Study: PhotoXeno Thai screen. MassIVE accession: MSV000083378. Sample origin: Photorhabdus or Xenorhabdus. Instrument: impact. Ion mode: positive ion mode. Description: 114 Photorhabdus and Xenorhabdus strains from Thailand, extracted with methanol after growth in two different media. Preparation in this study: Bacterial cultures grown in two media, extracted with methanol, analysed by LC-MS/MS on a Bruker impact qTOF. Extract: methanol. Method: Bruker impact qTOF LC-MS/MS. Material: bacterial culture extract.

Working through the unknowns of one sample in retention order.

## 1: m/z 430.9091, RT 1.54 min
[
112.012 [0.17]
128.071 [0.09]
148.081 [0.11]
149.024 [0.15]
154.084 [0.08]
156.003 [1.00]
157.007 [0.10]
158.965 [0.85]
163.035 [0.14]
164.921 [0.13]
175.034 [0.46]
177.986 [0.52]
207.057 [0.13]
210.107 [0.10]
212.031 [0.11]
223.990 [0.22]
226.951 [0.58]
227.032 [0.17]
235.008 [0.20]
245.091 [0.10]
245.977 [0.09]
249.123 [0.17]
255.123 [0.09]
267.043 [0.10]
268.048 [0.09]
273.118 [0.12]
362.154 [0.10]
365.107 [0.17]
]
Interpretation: Likely inorganic or metal-containing ion. This scan alone may not settle the call. Estimated probability 0.61.

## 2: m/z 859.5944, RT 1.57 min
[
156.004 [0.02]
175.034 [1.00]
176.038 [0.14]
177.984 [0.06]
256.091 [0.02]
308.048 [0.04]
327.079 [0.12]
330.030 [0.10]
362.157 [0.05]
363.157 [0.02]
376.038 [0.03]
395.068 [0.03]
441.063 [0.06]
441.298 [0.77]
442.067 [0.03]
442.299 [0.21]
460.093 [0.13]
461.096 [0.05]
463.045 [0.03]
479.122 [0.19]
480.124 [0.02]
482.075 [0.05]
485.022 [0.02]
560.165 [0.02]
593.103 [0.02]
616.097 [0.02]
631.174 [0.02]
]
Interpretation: Ion formula probably C52H84NaO8+. This scan alone may not settle the call. Estimated probability 0.84.
Candidates for C26H42O4 [2M+Na]+, with the chance of each: Diisononyl phthalate, CC(C)CCCCCCOC(=O)c1ccccc1C(=O)OCCCCCCC(C)C, p=0.18; bis(2,4-dimethylheptyl) benzene-1,2-dicarboxylate, CCCC(C)CC(C)COC(=O)c1ccccc1C(=O)OCC(C)CC(C)CCC, p=0.07; Bis(3,5,5-trimethylhexyl) phthalate, CC(CCOC(=O)c1ccccc1C(=O)OCCC(C)CC(C)(C)C)CC(C)(C)C, p=0.06; Dinonyl phthalate, CCCCCCCCCOC(=O)c1ccccc1C(=O)OCCCCCCCCC, p=0.04; bis(2,6-dimethylheptyl) benzene-1,2-dicarboxylate, CC(C)CCCC(C)COC(=O)c1ccccc1C(=O)OCC(C)CCCC(C)C, p=0.03; other, p=0.62

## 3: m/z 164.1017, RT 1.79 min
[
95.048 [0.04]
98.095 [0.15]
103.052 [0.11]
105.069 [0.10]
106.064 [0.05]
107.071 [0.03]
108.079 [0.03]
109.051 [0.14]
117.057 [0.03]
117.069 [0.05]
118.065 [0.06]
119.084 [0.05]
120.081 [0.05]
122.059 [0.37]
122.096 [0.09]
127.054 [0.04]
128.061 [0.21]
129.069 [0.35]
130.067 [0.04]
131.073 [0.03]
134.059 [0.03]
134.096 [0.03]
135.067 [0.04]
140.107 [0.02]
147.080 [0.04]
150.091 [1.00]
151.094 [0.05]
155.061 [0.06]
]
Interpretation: Ion formula probably C5H14N3O3+. Another ion of the same compound would help confirm this. Much of the strong signal is not assigned to this ion.

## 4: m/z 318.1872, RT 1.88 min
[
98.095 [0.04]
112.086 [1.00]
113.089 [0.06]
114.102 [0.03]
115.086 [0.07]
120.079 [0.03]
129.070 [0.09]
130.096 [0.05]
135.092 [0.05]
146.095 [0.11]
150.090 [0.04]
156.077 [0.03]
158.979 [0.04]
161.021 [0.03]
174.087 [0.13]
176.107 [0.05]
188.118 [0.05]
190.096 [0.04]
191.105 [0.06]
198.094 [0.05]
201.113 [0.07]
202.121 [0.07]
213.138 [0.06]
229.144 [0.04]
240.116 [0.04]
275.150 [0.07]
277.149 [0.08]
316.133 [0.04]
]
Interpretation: Fragments with one fitting formula: 115.086 C5H11N2O+. Candidate ion formulas, none certain: C15H28NO6+ (score 0.23, explains 80%). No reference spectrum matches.

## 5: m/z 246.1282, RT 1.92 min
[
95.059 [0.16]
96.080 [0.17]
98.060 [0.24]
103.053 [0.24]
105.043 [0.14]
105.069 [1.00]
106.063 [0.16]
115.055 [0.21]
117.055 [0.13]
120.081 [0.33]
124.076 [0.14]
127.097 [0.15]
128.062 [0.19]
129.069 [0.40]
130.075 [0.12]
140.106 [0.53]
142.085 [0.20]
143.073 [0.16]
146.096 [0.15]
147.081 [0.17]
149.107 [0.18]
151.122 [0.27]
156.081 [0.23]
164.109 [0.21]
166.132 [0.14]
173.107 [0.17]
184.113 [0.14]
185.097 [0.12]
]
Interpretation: No confident formula. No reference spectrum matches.

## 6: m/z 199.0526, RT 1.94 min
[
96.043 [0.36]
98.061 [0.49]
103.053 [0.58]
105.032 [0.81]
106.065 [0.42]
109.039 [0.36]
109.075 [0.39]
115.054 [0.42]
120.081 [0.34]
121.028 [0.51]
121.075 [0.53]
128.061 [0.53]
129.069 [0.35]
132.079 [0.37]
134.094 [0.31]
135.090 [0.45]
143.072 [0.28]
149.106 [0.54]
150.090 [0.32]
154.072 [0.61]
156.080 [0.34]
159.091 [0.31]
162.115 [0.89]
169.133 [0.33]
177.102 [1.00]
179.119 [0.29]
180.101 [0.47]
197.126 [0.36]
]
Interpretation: No confident formula. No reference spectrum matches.

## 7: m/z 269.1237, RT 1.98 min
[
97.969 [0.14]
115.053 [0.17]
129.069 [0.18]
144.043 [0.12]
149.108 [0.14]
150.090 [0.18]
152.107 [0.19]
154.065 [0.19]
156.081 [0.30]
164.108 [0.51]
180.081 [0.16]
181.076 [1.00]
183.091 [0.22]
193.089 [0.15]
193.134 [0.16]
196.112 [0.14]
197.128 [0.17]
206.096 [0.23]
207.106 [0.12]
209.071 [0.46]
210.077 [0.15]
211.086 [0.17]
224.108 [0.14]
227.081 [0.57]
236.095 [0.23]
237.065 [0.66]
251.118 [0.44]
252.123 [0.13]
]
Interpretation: Peaks explained: 227.081 C13H11N2O2+, 181.076 C12H9N2+, 164.108 C10H14NO+. Likely formula C16H16N2O2 ([M+H]+, ion C16H17N2O2+). Estimated probability 0.71.

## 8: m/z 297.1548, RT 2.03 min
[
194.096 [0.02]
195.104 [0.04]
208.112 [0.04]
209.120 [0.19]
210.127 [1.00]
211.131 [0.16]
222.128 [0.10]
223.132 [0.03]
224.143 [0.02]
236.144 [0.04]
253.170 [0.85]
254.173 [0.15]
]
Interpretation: Candidate ion formulas, none certain: C18H21N2O2+ (score 0.10, explains 81%). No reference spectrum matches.

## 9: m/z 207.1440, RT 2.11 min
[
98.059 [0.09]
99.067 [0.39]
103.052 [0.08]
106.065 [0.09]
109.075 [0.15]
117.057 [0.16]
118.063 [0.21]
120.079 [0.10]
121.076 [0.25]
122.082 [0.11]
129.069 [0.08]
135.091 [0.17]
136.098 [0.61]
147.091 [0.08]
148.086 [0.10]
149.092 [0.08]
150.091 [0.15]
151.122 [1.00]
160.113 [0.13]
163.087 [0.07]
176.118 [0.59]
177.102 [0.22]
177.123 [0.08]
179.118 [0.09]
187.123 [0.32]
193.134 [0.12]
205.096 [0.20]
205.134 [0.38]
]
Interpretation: No confident formula. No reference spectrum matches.

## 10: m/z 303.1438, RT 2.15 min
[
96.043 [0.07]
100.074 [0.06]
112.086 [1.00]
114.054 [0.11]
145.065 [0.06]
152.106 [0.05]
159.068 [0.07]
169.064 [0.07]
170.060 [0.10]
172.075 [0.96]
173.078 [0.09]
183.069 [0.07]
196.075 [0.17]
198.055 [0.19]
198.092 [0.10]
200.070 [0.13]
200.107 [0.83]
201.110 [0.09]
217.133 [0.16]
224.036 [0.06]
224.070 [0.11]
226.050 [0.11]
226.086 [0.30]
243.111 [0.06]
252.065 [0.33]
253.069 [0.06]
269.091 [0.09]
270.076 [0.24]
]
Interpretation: Likely calcium adduct ion: CaC13H27O5+. Estimated probability 0.55.

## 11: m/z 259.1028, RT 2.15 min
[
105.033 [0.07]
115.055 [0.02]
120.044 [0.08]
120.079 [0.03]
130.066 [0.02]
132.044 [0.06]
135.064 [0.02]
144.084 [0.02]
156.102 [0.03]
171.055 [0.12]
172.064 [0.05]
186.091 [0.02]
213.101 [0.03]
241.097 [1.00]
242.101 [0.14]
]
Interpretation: Likely formula C14H14N2O3 ([M+H]+, ion C14H15N2O3+). This scan alone may not settle the call. Estimated probability 0.72.
Candidates for C14H14N2O3 [M+H]+, with the chance of each: CC1CCc2ccc(N)c3c(=O)c(C(=O)O)cn1c23, p=0.06; O=C(O)c1cccc2c(=O)n3c(nc12)CCCCC3 (in silico), p=0.05; CC1CCc2cc(N)cc3c(=O)c(C(=O)O)cn1c23, p=0.03; other, p=0.86

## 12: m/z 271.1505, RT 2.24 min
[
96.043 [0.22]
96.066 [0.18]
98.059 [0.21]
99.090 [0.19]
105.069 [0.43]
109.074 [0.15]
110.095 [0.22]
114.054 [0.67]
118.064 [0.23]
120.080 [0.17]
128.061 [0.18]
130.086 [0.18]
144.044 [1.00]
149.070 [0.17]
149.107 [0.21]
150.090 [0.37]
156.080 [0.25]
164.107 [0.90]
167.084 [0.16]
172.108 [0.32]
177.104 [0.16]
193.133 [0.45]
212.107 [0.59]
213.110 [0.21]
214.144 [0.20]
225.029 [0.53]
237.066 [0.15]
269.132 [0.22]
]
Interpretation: Fragments with one fitting formula: 99.090 C5H11N2+. Candidate ion formulas, none certain: C15H19N4O+ (score 0.24, explains 85%). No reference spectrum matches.

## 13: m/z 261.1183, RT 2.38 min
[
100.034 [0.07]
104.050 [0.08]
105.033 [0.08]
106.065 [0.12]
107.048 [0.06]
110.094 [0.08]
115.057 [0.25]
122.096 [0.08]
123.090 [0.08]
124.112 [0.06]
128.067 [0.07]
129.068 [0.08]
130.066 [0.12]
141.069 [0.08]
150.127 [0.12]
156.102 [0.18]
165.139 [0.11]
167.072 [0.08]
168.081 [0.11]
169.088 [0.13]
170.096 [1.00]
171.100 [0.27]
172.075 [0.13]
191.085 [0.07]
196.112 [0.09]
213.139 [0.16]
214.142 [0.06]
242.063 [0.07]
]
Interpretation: Fragments with one fitting formula: 124.112 C8H14N+. No confident formula. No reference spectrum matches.

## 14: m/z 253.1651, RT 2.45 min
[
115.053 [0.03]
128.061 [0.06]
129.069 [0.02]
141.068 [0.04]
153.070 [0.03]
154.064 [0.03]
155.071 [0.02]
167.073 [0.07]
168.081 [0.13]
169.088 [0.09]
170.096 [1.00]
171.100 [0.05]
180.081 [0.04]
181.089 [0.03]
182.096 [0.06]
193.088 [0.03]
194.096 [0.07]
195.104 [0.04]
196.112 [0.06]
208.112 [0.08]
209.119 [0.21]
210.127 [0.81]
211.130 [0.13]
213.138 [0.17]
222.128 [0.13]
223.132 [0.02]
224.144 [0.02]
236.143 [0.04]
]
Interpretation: Peaks explained: 213.138 C14H17N2+, 210.127 C15H16N+, 170.096 C12H12N+. Likely formula C17H20N2 ([M+H]+, ion C17H21N2+). Estimated probability 0.75.

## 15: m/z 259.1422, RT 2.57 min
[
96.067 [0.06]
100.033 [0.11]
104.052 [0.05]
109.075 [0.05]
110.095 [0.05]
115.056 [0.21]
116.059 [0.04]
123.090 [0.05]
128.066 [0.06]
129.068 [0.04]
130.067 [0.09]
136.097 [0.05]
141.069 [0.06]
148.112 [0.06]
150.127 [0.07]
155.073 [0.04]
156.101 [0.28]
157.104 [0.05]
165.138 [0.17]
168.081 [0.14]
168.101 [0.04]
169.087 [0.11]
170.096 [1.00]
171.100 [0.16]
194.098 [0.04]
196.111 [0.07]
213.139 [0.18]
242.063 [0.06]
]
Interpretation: Precursor loses CH2O2 to 213.139, C3H9NO2 to 168.081. Candidate ion formulas, none certain: C15H19N2O2+ (score 0.84, explains 68%). Top candidate: [M+H]+ of C15H18N2O2. Under C15H19N2O2+: fragment formulas: 213.139 C14H17N2+, 196.111 C14H14N+, 170.096 C12H12N+, 168.081 C12H10N+, 156.101 C8H14NO2+, 150.127 C10H16N+. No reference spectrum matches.

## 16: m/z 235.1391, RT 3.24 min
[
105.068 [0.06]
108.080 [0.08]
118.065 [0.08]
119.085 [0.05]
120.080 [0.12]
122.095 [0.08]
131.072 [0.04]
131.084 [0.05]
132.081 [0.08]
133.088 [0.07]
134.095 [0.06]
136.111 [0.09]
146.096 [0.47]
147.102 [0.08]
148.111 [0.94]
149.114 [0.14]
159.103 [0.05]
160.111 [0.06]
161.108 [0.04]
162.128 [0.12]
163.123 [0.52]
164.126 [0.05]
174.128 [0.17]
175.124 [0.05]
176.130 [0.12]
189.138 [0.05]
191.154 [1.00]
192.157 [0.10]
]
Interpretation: Fragment formulas: 191.154 C12H19N2+, 148.111 C10H14N+. Likely formula C13H18N2O2 ([M+H]+, ion C13H19N2O2+). Estimated probability 0.79.

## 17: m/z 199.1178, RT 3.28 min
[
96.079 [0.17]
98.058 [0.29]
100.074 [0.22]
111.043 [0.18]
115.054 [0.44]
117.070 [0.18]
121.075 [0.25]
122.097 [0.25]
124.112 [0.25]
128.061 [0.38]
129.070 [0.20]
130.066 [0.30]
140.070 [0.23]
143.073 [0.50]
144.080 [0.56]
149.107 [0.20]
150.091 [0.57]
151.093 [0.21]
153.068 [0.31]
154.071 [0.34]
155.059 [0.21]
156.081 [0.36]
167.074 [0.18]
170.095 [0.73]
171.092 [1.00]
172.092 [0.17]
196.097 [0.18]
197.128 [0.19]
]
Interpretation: No confident formula. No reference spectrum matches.

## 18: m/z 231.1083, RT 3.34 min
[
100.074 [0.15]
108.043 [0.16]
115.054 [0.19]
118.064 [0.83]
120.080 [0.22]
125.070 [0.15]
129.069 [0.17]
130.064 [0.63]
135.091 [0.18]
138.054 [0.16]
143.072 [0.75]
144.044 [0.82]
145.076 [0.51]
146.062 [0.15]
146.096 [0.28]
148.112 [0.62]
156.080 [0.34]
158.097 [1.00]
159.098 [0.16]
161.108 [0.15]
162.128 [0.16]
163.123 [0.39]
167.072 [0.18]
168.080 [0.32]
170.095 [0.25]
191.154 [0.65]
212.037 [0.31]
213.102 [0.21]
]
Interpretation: Assigned ions: 158.097 C11H12N+, 144.044 C9H6NO+, 118.064 C8H8N+. Likely formula C13H14N2O2 ([M+H]+, ion C13H15N2O2+). Estimated probability 0.72.

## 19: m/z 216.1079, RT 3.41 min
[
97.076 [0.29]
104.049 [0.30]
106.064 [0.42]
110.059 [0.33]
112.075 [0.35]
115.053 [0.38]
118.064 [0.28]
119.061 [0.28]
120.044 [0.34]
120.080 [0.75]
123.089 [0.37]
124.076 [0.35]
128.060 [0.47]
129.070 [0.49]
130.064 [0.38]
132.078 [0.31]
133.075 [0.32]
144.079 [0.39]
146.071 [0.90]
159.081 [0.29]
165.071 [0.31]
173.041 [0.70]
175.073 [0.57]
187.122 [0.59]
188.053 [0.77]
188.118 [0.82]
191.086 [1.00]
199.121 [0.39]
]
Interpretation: No confident formula. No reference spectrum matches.
